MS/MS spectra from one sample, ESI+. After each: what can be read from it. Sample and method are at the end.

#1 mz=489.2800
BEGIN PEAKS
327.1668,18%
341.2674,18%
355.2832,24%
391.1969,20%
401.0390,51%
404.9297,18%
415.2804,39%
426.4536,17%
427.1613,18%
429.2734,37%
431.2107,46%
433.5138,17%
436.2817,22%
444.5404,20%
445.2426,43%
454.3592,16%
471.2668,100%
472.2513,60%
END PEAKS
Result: Precursor loses NH3 to 472.2513, C2H2O3 to 415.2804. Retention 2.2 min.

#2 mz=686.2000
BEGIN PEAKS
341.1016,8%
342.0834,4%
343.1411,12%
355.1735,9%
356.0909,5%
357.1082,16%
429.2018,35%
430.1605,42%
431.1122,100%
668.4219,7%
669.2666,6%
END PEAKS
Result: Reads as siloxane background ion. This scan alone may not settle the call. Retention 2.6 min.

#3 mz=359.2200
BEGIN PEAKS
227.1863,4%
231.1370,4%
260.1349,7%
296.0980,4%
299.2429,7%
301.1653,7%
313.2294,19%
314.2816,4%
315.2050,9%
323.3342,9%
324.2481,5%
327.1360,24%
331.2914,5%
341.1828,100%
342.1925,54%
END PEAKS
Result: Precursor loses NH3 to 342.1925. Candidate ion formulas, none certain: C17H31N2O6+ (54% of fragment height). Retention 2.7 min.

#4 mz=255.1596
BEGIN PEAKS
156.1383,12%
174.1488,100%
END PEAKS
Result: Ion formula probably C14H23O4+. This scan alone may not settle the call. Some main peaks are unassigned, so the spectrum may be mixed. Retention 2.7 min.

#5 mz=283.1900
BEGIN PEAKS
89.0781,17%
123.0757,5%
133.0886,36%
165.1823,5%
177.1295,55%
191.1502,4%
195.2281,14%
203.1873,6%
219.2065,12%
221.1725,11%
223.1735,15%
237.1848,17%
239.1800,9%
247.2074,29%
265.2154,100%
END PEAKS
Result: Ion formula C16H27O4+; adduct and structure open. This scan alone may not settle the call. Some main peaks are unassigned, so the spectrum may be mixed. Retention 3.0 min.

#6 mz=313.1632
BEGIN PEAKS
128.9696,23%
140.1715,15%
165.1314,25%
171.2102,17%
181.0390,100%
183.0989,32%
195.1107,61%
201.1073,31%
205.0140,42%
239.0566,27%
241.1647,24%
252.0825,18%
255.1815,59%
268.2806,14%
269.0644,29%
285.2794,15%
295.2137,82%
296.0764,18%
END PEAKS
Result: Ion formula probably C14H26NaO6+. This scan alone may not settle the call. Retention 3.4 min.

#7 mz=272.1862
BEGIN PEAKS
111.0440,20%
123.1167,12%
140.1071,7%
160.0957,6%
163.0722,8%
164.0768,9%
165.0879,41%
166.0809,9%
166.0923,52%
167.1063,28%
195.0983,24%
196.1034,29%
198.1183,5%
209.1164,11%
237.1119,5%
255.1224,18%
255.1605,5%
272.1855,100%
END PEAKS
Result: Fragments with one fitting formula: 123.1167 C9H15+. Retention 4.4 min.

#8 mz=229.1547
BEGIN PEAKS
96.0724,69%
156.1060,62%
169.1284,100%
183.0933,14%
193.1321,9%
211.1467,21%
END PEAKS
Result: Ion formula C11H21N2O3+; adduct and structure open. This scan alone may not settle the call. Some main peaks are unassigned, so the spectrum may be mixed. Retention 5.0 min.

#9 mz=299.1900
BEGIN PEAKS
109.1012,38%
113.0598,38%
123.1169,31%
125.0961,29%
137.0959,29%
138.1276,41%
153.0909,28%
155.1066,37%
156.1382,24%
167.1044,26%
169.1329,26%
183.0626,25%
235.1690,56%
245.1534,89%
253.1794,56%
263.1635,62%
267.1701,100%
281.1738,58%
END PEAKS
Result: Fragments with one fitting formula: 138.1276 C9H16N+, 123.1169 C9H15+, 109.1012 C8H13+. Retention 5.3 min.

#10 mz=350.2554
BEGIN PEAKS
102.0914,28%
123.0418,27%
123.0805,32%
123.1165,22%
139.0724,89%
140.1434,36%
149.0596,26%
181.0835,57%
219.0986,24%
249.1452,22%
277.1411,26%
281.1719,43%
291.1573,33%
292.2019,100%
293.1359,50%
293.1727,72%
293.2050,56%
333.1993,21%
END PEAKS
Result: Fragments with one fitting formula: 140.1434 C9H18N+, 123.1165 C9H15+. Retention 5.5 min.

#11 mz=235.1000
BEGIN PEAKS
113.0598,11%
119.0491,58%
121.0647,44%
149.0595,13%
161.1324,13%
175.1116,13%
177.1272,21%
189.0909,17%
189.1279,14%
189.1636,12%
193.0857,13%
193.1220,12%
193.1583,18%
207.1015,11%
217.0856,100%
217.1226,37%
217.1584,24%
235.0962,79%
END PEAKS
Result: No confident match or formula. Retention 5.8 min.

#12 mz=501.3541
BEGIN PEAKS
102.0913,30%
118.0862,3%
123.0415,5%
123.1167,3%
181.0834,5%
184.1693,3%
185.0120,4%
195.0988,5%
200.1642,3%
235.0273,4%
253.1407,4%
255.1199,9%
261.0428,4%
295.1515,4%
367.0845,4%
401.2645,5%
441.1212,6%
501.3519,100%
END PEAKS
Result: Fragments with one fitting formula: 123.1167 C9H15+, 118.0862 C5H12NO2+. Retention 6.6 min.

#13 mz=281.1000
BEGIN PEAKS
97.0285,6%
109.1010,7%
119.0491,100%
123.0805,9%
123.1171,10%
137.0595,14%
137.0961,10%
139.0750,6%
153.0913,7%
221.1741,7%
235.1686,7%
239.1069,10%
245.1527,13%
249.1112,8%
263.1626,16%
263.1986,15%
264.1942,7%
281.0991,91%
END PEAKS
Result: Ion formula probably C14H17O6+. This scan alone may not settle the call. Retention 6.7 min.
Annotated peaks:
- 281.0991 C14H17O6+ (precursor)
- 153.0913 C9H13O2+
- 139.0750 C8H11O2+
- 137.0961 C9H13O+
- 137.0595 C8H9O2+
- 123.0805 C8H11O+
- 119.0491 C8H7O+
- 109.1010 C8H13+
- 97.0285 C5H5O2+

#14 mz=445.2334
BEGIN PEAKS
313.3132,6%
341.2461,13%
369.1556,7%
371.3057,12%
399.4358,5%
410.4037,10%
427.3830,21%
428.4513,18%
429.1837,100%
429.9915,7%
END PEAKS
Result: Ion formula C24H33N2O6+; adduct and structure open. Another ion of the same compound would help confirm this. Some main peaks are unassigned, so the spectrum may be mixed. Retention 7.3 min.

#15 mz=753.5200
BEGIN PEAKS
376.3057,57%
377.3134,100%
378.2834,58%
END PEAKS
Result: Candidate ion formulas, none certain: C41H74N2O8P+ (95% of fragment height); C41H73N2O10+ (95% of fragment height). Retention 7.4 min.

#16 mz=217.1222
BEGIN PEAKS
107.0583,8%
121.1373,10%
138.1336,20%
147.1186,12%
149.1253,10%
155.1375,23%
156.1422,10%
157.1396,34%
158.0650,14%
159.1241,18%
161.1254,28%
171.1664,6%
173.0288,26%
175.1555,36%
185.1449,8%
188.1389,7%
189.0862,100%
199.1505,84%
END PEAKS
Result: Ion formula C14H17O2+; adduct and structure open. This scan alone may not settle the call. Some main peaks are unassigned, so the spectrum may be mixed. Retention 7.5 min.

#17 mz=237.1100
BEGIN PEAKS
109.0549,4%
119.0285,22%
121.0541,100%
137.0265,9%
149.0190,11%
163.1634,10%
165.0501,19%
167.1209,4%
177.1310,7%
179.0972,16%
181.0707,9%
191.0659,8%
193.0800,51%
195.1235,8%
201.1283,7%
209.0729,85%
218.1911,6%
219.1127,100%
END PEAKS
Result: Ion formula C13H17O4+; adduct and structure open. This scan alone may not settle the call. Some main peaks are unassigned, so the spectrum may be mixed. Retention 7.9 min.

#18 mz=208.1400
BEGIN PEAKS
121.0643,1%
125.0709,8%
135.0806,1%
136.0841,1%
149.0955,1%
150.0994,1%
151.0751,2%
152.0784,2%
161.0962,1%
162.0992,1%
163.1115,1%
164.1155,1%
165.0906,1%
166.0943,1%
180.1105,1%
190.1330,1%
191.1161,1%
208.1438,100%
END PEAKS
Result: Precursor loses C3H6 to 166.0943, C2H6O to 162.0992, C4H8 to 152.0784. Retention 7.9 min.

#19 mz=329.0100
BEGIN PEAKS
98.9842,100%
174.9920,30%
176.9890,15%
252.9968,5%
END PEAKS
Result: Candidate ion formulas, none certain: C11H10ClN4O4S+ (95% of fragment height). Retention 8.0 min.

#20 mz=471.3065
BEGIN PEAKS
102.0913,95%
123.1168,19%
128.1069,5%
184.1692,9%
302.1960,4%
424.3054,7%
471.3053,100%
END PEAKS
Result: Likely formula C24H42N2O7 ([M+H]+, ion C24H43N2O7+). Retention 8.2 min.
Annotated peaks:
- 471.3053 C24H43N2O7+ (precursor)
- 302.1960 C15H28NO5+
- 184.1692 C11H22NO+
- 128.1069 C7H14NO+
- 123.1168 C9H15+
- 102.0913 C5H12NO+

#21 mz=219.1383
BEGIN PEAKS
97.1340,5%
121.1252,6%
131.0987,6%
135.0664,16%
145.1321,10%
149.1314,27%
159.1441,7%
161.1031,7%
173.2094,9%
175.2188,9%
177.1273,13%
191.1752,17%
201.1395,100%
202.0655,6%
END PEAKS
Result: Ion formula probably C14H19O2+. This scan alone may not settle the call. Some main peaks are unassigned, so the spectrum may be mixed. Retention 9.6 min.

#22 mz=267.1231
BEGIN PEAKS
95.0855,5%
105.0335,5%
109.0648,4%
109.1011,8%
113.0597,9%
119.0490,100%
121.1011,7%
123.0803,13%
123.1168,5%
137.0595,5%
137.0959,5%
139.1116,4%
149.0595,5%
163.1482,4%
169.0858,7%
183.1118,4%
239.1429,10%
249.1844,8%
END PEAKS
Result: Likely formula C14H18O5 ([M+H]+, ion C14H19O5+). Retention 9.7 min.
Annotated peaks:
- 169.0858 C9H13O3+ loss of C5H6O2
- 149.0595 C9H9O2+
- 139.1116 C9H15O+
- 137.0959 C9H13O+
- 137.0595 C8H9O2+
- 123.1168 C9H15+
- 123.0803 C8H11O+
- 121.1011 C9H13+
- 119.0490 C8H7O+
- 113.0597 C6H9O2+
- 109.1011 C8H13+
- 109.0648 C7H9O+
- 105.0335 C7H5O+
- 95.0855 C7H11+

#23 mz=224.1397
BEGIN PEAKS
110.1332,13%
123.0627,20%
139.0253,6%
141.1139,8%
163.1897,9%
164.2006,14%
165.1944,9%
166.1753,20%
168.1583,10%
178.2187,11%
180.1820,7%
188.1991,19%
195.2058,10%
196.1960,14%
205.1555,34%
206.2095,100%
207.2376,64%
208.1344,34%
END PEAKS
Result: Ion formula probably C11H18N3O2+. This scan alone may not settle the call. Some main peaks are unassigned, so the spectrum may be mixed. Retention 10.4 min.

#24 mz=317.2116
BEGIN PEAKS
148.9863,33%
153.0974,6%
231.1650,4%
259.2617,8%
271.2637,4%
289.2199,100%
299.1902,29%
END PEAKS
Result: Ion formula C20H29O3+; adduct and structure open. This scan alone may not settle the call. Retention 11.6 min.

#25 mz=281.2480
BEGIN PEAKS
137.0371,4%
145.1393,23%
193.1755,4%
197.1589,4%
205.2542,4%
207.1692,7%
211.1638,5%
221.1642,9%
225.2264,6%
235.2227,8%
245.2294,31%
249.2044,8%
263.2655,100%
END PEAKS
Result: Ion formula probably C18H33O2+. This scan alone may not settle the call. Some main peaks are unassigned, so the spectrum may be mixed. Retention 12.1 min.

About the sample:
Sample origin: Homo sapiens
Acquired on: LTQ Orbitrap Velos
Method: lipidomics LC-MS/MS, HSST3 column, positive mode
Material: primary lung fibroblasts
Treatment: mock infection (control)
Time: 48 h
Study: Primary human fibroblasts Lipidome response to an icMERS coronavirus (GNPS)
